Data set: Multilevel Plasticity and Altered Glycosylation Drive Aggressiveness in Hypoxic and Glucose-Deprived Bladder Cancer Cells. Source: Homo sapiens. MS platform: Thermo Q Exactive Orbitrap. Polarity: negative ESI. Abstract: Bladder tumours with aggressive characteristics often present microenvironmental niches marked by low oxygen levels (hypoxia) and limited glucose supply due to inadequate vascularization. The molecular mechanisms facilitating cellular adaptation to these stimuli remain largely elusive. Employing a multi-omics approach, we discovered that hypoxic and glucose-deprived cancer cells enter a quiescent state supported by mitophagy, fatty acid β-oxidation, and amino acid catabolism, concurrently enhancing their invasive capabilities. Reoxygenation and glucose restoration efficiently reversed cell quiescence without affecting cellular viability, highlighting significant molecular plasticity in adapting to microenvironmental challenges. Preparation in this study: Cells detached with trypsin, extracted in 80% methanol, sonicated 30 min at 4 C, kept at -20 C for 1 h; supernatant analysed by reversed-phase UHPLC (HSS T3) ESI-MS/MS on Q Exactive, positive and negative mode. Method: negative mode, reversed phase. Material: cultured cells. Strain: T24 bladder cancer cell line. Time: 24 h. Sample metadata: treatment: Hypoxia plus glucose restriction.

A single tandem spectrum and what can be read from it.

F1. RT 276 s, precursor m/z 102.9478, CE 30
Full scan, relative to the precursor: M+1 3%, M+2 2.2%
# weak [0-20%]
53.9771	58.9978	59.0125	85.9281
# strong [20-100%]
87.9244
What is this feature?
Reads as inorganic or metal-containing ion. A better scan would help confirm this.
